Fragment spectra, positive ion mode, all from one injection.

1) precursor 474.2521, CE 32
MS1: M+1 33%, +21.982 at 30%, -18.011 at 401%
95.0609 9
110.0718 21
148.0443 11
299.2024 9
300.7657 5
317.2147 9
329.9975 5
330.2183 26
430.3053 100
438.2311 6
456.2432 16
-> Ion formula C23H40NO7S+; adduct and structure open. This scan alone may not settle the call. Observed at 557 s.

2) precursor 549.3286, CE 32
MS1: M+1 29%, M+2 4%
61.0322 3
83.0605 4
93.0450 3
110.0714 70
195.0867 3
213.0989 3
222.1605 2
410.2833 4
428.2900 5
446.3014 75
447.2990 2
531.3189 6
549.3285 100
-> Formula candidates: C28H45N4O7+, score 0.64. If right, neutral C28H44N4O7, [M+H]+. If C28H45N4O7+: main product ions: 531.3189 C28H43N4O6+, 446.3014 C25H40N3O4+, 428.2900 C25H38N3O3+, 213.0989 C8H13N4O3+, 110.0714 C5H8N3+, 93.0450 C5H5N2+, 83.0605 C4H7N2+. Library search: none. Observed at 553 s.

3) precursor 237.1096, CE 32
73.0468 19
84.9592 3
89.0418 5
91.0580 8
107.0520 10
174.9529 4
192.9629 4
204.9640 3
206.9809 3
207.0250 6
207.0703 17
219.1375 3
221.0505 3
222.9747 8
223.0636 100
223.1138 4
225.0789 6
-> Likely siloxane background ion. The spectrum may be mixed. Observed at 549 s.

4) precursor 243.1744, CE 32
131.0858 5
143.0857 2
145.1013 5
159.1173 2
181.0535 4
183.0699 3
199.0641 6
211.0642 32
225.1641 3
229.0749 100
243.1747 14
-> Tentative composition C17H23O+. Possibly formed in the source. Some main peaks are unassigned, so the spectrum may be mixed. The spectrum may be mixed. Observed at 556 s.

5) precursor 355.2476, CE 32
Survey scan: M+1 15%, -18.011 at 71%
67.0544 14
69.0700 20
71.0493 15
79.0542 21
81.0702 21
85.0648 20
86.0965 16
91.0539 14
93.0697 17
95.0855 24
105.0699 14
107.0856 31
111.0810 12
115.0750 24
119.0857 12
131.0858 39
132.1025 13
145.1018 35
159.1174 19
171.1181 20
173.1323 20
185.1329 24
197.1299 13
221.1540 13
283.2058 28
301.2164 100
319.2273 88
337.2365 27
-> Losses from the precursor: H2O to 337.2365, 2 H2O to 319.2273, 3 H2O to 301.2164. By mass alone: 159.1174 C12H15+, 145.1018 C11H13+, 132.1025 C6H14NO2+, 131.0858 C10H11+, 119.0857 C9H11+, 115.0750 C6H11O2+, 111.0810 C7H11O+, 107.0856 C8H11+, 105.0699 C8H9+, 95.0855 C7H11+, 93.0697 C7H9+, 91.0539 C7H7+, 86.0965 C5H12N+, 85.0648 C5H9O+, 81.0702 C6H9+, 79.0542 C6H7+, 71.0493 C4H7O+, 69.0700 C5H9+, 67.0544 C5H7+. Commonly read as 86.0965 (leucine or isoleucine immonium), though other structures fit. No formula scored well. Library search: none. Observed at 550 s.

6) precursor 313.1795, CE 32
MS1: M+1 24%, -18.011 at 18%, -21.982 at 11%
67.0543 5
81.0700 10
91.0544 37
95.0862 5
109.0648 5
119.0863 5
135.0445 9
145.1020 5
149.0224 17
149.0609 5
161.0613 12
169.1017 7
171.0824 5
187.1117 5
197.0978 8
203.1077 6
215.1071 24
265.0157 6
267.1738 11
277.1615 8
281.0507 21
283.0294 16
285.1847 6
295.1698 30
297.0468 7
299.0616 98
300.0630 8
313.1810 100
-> Losses from the precursor: H2O to 295.1698, CH2O2 to 267.1738. By mass alone: 169.1017 C13H13+, 91.0544 C7H7+, 81.0700 C6H9+, 67.0543 C5H7+. Commonly read as 91.0544 (benzyl or tropylium), though other structures fit. No formula scored well. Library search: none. Observed at 548 s.

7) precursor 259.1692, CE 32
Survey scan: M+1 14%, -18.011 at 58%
69.0700 6 C5H9+ loss of C12H14O2
91.0544 5 C7H7+ loss of C10H16O2
105.0698 8 C8H9+ loss of C9H14O2
117.0697 7 C9H9+ loss of C8H14O2
119.0859 18 C9H11+ loss of C8H12O2
129.0699 5 C10H9+ loss of C7H14O2
131.0857 10 C10H11+ loss of C7H12O2
133.0650 7 C9H9O+ loss of C8H14O
133.1008 6 C10H13+ loss of C7H10O2
135.0807 4 C9H11O+ loss of C8H12O
143.0861 9 C11H11+ loss of C6H12O2
145.1018 9 C11H13+ loss of C6H10O2
147.0806 13 C10H11O+ loss of C7H12O
157.1020 11 C12H13+ loss of C5H10O2
159.0814 6 C11H11O+ loss of C6H12O
159.1171 10 C12H15+ loss of C5H8O2
161.0966 12 C11H13O+ loss of C6H10O
163.1124 4 C11H15O+ loss of C6H8O
173.0965 4 C12H13O+ loss of C5H10O
175.1143 4
185.0963 4 C13H13O+ loss of C4H10O
199.1109 4
199.1491 10 C15H19+ loss of C2H4O2
201.1272 8 C14H17O+ loss of C3H6O
227.0423 5
241.1608 9
245.0454 23
259.1697 100 C17H23O2+ (precursor)
-> Ion formula C17H23O2+; adduct and structure open. Observed at 552 s.

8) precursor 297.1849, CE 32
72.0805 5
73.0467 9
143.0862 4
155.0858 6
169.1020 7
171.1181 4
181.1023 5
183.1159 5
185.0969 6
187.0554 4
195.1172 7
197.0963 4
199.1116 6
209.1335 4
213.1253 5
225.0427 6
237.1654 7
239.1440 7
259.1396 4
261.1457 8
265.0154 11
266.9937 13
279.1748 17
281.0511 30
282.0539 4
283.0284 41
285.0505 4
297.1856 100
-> Tentative composition C20H25O2+. The spectrum may be mixed. Observed at 553 s.

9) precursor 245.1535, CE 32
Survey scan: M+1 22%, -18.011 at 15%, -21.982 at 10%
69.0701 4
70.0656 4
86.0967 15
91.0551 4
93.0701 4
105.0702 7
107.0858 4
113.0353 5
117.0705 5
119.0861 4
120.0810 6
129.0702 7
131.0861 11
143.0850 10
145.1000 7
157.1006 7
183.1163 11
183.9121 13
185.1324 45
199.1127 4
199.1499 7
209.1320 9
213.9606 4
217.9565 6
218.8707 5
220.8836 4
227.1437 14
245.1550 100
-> Losses from the precursor: H2O to 227.1437, 2 H2O to 209.1320, C2H4O2 to 185.1324. By mass alone: 131.0861 C10H11+, 129.0702 C10H9+, 119.0861 C9H11+, 117.0705 C9H9+, 107.0858 C8H11+, 105.0702 C8H9+, 93.0701 C7H9+, 86.0967 C5H12N+, 70.0656 C4H8N+, 69.0701 C5H9+. Commonly read as 86.0967 (leucine or isoleucine immonium), though other structures fit. No formula scored well. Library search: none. Observed at 550 s.

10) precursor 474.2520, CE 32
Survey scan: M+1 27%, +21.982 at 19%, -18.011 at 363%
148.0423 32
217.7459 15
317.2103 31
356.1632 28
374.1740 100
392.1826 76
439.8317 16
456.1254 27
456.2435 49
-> Ion formula C23H40NO7S+; adduct and structure open. This scan alone may not settle the call. Observed at 549 s.

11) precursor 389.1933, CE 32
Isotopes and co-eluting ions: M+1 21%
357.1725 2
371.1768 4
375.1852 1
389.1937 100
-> Tentative composition C20H30NaO6+. Observed at 554 s.

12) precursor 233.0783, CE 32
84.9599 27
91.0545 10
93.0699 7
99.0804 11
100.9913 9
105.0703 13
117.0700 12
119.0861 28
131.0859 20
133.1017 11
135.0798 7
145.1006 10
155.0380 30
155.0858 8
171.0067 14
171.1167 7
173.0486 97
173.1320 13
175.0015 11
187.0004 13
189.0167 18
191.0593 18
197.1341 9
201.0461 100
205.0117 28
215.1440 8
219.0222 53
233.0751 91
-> By mass alone: 133.1017 C10H13+, 131.0859 C10H11+, 119.0861 C9H11+, 117.0700 C9H9+, 105.0703 C8H9+, 99.0804 C6H11O+, 93.0699 C7H9+, 91.0545 C7H7+. No formula scored well. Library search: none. The spectrum may be mixed. Observed at 553 s.

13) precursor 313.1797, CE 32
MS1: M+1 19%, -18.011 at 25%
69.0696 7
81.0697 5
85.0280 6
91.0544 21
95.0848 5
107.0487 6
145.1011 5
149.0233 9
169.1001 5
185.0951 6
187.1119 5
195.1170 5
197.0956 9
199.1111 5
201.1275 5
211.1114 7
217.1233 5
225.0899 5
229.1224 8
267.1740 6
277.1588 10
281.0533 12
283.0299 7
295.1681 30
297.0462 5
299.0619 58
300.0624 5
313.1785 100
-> Losses from the precursor: 2 H2O to 277.1588, CH2O2 to 267.1740. By mass alone: 145.1011 C11H13+, 91.0544 C7H7+, 85.0280 C4H5O2+, 81.0697 C6H9+, 69.0696 C5H9+. Commonly read as 91.0544 (benzyl or tropylium), though other structures fit. No formula scored well. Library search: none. Observed at 553 s.

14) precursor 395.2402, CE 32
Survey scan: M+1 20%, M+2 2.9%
359.2150 1
377.2301 18 C20H34NaO5+ loss of H2O
395.2407 100 C20H36NaO6+ (precursor)
-> Likely formula C20H36O6 ([M+Na]+, ion C20H36NaO6+). Observed at 550 s.

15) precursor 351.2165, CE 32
67.0545 9 C5H7+
81.0700 10 C6H9+
93.0701 12 C7H9+
95.0854 11 C7H11+
105.0701 11 C8H9+
107.0855 8 C8H11+
119.0858 10 C9H11+
131.0856 16 C10H11+
133.1011 10 C10H13+
143.0860 9 C11H11+
145.1013 19 C11H13+
147.1171 11 C11H15+
157.1013 15 C12H13+ loss of C8H18O5
159.1167 20 C12H15+ loss of C8H16O5
169.1011 9 C13H13+ loss of C7H18O5
171.1165 14 C13H15+ loss of C7H16O5
183.1165 9 C14H15+ loss of C6H16O5
187.1116 8 C13H15O+ loss of C7H16O4
199.1114 12
201.1274 9 C14H17O+ loss of C6H14O4
205.1235 8 C13H17O2+ loss of C7H14O3
283.2048 13
287.2006 9 C19H27O2+ loss of CH2O2 + H2O
297.1849 28 C20H25O2+ loss of 3 H2O
301.2162 41
315.1942 42
319.2268 42
333.2057 100 C20H29O4+ loss of H2O
-> Tentatively CC1C2=CC(=O)OC2(O)CC2C1C(O)CC1C(C)(CO)CCCC21C (C20H30O5, [M+H]+). The spectrum may be mixed. Observed at 554 s.
Candidates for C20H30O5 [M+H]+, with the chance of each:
- CC1C2=CC(=O)OC2(O)CC2C1C(O)CC1C(C)(CO)CCCC21C: 52%
- none of these: 48%

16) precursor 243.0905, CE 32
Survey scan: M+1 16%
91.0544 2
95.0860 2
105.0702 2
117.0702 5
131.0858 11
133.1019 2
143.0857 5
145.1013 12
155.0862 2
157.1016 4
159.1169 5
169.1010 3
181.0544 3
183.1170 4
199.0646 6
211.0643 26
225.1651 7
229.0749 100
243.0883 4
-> Likely metal adduct ion. This scan alone may not settle the call. Observed at 553 s.

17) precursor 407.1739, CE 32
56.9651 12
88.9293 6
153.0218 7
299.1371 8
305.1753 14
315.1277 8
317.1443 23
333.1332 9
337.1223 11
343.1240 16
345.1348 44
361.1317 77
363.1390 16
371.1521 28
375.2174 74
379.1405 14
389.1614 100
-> Losses from the precursor: C2H6O to 361.1317. No formula scored well. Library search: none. The spectrum may be mixed. Observed at 552 s.

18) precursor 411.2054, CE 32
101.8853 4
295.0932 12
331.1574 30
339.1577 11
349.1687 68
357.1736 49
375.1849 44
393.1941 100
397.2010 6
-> Losses from the precursor: H2O to 393.1941, 2 H2O to 375.1849, 3 H2O to 357.1736. Formula candidates: C18H35O8S+, score 0.09. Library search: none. The spectrum may be mixed. Observed at 552 s.

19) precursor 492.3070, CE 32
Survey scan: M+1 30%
83.0605 3 C4H7N2+
93.0449 2
95.0605 5 C5H7N2+
110.0715 43 C5H8N3+
111.0558 1
112.0869 3 C5H10N3+
156.0770 11 C6H10N3O2+
159.1160 1
201.1261 1
222.1594 1
410.2813 1
428.2899 3 C25H38N3O3+ loss of CH2O2 + H2O
446.3016 24 C25H40N3O4+ loss of CH2O2
447.2954 1
448.3184 3 C25H42N3O4+ loss of CO2
474.2946 2
492.3071 100 C26H42N3O6+ (precursor)
-> Likely formula C26H41N3O6 ([M+H]+, ion C26H42N3O6+). Likely class: Carboxylic acids and derivatives. Observed at 557 s.
Candidates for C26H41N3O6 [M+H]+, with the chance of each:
- CCCCCC(O)C=CC1C(O)CC(=O)C1CCCCCCC(=O)NC(Cc1cnc[nH]1)C(=O)O (in silico): 13%
- CCCCCC(O)C=CC1C2CC(OO2)C1CCCCCCC(=O)NC(Cc1cnc[nH]1)C(=O)O (in silico): 3%
- none of these: 84%

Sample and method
Sample origin: Homo sapiens
Instrument: Thermo Q Exactive HF-X Orbitrap
Clinical group: normal semen quality
Birth outcome: Live birth
Material: seminal plasma
Sample metadata: seminal quality: NSQ; chromatography: Reversed phase; Acquity UPLC HSS T3 C18 (100 x 2.1mm, 1.8um)
Dataset: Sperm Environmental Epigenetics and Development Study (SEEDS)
